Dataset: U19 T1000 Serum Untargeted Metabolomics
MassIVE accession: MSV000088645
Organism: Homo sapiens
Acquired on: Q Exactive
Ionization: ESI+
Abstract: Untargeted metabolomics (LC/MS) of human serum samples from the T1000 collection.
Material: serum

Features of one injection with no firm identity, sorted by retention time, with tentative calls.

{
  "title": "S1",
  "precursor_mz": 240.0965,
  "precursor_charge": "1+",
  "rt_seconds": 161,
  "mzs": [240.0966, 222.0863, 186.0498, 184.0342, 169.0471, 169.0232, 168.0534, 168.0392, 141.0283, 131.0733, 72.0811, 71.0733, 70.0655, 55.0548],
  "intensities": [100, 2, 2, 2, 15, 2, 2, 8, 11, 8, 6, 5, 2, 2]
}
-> The ion is C13H17ClNO+. What was isolated is the M+2 isotope of that ion.

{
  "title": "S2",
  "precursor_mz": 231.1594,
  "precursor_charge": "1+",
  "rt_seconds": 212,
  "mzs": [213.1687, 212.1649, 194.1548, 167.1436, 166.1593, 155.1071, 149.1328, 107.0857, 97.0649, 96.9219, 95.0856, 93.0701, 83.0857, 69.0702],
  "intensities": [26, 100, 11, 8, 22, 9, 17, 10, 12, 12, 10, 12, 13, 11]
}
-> Likely formula C12H22O4 ([M+H]+, ion C12H23O4+). Much of the strong signal is not assigned to this ion.

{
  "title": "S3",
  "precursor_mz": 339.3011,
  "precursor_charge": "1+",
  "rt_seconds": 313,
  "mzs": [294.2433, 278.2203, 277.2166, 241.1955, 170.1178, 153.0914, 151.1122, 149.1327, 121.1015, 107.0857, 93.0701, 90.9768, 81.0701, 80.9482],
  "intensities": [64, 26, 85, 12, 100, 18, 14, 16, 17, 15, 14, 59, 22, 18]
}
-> Mass differences fit C2H7N to 294.2433. By mass alone: 170.1178 C9H16NO2+, 153.0914 C9H13O2+, 151.1122 C10H15O+, 149.1327 C11H17+, 121.1015 C9H13+, 107.0857 C8H11+, 93.0701 C7H9+, 81.0701 C6H9+. Formula candidates: C20H39N2O2+ (62% of fragment height).

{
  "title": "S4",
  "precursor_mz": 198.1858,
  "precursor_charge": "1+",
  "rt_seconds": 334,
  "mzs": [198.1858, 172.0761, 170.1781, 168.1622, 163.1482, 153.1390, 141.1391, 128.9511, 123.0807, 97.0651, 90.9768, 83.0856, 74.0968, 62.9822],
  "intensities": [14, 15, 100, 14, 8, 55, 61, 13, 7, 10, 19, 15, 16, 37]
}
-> Ion formula probably C12H24NO+. The call may need more than this one scan. Much of the strong signal is not assigned to this ion.
